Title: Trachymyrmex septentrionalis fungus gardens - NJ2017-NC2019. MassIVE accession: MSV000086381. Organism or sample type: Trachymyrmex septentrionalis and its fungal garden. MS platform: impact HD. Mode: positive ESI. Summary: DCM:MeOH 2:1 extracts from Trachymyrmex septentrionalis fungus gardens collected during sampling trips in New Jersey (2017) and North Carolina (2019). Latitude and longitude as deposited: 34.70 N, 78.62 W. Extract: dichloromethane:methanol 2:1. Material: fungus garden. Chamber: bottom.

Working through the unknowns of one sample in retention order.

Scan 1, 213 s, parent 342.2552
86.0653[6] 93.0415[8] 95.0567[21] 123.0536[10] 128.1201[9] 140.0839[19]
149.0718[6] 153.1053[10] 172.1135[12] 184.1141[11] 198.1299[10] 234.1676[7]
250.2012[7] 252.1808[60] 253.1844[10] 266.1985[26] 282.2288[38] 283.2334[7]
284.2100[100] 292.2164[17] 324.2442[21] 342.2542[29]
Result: Neutral losses: H2O to 324.2442.

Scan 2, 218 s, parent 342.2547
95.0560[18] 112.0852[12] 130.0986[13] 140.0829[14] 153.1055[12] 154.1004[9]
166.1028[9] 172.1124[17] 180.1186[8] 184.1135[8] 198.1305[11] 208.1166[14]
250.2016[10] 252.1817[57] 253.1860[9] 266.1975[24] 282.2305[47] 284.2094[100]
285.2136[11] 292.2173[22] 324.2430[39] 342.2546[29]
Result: Neutral losses: H2O to 324.2430. Small ions: 172.1124 C12H14N+.

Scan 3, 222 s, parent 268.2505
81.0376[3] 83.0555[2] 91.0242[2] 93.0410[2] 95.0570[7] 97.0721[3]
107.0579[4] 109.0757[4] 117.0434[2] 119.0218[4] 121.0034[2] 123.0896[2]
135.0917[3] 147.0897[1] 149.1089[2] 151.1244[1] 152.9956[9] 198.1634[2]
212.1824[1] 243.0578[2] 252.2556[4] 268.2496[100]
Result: Small ions: 109.0757 C6H9N2+.

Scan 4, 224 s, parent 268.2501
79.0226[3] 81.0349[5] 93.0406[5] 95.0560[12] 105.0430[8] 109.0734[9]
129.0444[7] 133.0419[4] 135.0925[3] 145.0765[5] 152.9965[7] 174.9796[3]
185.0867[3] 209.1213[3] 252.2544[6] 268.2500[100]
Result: No confident match or formula.

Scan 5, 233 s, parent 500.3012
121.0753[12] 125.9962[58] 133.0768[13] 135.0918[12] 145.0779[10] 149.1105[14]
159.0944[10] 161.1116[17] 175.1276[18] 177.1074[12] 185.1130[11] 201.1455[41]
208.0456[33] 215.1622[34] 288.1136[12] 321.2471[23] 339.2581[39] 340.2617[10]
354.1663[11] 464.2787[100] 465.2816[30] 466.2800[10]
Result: Neutral losses: 2 H2O to 464.2787. Small ions: 135.0918 C8H11N2+.

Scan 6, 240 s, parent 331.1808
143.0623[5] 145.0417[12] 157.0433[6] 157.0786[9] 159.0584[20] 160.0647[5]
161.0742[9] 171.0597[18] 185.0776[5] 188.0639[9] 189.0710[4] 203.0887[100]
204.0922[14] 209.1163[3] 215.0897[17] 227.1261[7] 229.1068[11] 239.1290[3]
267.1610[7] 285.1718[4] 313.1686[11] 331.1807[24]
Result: Neutral losses: H2O to 313.1686. Ranked ion formulas (unconfirmed): C14H27N4O3S+ (score 0.63, explains 49%). Top candidate: [M+H]+ of C14H26N4O3S. Under C14H27N4O3S+: assigned ions: 313.1686 C14H25N4O2S+, 161.0742 C6H13N2OS+, 159.0584 C6H11N2OS+, 157.0786 C7H13N2S+, 157.0433 C6H9N2OS+.

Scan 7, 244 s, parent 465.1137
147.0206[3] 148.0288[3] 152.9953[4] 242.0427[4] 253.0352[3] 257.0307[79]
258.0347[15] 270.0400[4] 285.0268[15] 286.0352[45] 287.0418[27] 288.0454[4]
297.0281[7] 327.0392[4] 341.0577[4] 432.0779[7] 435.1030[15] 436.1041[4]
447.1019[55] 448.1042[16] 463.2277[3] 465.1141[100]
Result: Neutral losses: H2O to 447.1019, CH2O to 435.1030.

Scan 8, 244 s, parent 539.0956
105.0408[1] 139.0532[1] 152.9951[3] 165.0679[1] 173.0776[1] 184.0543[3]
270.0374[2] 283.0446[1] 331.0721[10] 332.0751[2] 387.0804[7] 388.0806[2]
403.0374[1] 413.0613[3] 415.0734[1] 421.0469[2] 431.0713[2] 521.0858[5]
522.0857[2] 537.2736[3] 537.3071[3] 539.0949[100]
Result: Tentative composition C28H20NaO10+.

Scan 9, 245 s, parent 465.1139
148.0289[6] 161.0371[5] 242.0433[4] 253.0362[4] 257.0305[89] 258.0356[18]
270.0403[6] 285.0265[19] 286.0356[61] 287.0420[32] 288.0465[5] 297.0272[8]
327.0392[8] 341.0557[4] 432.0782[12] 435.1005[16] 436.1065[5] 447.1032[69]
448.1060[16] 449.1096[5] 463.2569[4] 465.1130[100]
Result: Neutral losses: H2O to 447.1032.

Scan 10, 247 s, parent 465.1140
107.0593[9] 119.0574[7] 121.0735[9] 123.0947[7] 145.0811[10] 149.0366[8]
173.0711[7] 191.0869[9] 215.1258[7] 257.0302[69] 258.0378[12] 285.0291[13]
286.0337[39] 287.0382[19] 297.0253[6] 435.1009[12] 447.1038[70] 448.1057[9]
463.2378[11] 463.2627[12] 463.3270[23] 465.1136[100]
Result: Ranked ion formulas (unconfirmed): C21H20ClF2N4O4+ (score 0.19, explains 66%); C20H20F2N4O5P+ (score 0.09, explains 66%).

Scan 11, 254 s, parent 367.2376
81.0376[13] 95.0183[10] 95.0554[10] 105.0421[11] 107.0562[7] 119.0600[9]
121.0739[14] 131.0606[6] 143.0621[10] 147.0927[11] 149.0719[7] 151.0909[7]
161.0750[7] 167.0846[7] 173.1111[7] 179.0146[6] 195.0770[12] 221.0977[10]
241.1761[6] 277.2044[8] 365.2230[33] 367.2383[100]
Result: Small ions: 131.0606 C8H7N2+, 119.0600 C7H7N2+.

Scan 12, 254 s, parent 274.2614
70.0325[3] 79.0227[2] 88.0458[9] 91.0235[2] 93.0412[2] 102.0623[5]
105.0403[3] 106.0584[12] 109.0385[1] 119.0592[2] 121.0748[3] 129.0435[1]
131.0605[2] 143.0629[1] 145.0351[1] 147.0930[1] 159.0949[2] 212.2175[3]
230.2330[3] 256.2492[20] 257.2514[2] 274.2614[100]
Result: Neutral losses: H2O to 256.2492.

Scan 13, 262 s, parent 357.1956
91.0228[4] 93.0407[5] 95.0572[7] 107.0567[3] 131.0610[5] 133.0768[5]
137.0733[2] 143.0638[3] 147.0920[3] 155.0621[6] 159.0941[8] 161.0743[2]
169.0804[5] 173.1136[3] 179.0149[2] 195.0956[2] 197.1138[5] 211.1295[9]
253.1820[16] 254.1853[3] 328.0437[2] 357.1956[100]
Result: Small ions: 147.0920 C9H11N2+.

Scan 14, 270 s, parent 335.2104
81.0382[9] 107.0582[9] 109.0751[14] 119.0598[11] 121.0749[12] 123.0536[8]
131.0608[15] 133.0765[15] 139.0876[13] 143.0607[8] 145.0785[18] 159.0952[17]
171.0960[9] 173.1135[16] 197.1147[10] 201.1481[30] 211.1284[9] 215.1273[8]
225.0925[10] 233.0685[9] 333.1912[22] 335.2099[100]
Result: Small ions: 143.0607 C9H7N2+, 133.0765 C8H9N2+, 131.0608 C8H7N2+.

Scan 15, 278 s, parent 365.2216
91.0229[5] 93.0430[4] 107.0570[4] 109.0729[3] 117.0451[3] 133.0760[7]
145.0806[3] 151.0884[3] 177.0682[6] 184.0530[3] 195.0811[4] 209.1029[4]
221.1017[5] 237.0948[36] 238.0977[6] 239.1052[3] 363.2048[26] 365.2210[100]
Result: Small ions: 133.0760 C8H9N2+, 117.0451 C7H5N2+.

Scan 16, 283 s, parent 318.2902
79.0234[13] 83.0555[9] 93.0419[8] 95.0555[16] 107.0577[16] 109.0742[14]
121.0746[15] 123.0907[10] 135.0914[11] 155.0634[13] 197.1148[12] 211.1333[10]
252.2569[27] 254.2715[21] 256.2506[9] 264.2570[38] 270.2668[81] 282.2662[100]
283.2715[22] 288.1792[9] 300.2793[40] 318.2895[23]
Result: Neutral losses: H2O to 300.2793, 3 H2O to 264.2570. Small ions: 135.0914 C8H11N2+.

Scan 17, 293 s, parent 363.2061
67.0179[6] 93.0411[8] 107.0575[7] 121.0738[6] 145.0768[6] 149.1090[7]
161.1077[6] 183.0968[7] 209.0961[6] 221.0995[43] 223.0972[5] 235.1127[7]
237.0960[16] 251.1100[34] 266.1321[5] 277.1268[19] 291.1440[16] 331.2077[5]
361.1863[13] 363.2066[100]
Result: Small ions: 161.1077 C10H13N2+, 67.0179 C4H3O+.

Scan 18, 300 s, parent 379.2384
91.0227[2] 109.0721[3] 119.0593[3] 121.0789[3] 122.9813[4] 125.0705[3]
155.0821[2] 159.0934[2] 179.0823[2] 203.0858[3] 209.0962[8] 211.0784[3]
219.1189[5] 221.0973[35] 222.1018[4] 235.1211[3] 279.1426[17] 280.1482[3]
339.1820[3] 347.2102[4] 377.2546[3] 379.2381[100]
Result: Neutral losses: CH4O to 347.2102. Small ions: 125.0705 C6H9N2O+.

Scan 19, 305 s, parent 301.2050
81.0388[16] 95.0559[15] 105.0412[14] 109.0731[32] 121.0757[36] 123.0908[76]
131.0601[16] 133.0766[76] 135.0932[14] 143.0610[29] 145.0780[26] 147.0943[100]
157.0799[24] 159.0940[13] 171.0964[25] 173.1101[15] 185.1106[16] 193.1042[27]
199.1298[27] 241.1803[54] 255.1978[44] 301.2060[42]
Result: No annotation.

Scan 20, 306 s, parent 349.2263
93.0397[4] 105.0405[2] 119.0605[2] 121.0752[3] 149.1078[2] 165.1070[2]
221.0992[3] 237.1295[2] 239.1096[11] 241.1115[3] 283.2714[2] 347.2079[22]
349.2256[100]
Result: Small ions: 149.1078 C9H13N2+, 119.0605 C7H7N2+.

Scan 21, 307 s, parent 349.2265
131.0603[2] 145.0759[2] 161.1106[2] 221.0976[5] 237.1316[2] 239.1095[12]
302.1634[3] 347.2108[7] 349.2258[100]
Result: Small ions: 145.0759 C9H9N2+, 131.0603 C8H7N2+.

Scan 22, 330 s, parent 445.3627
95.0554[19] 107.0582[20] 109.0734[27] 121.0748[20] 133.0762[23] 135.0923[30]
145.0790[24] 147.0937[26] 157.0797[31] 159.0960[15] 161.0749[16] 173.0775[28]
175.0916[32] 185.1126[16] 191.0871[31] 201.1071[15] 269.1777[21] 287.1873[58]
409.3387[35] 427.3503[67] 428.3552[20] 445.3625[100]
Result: Neutral losses: H2O to 427.3503. Small ions: 133.0762 C8H9N2+.
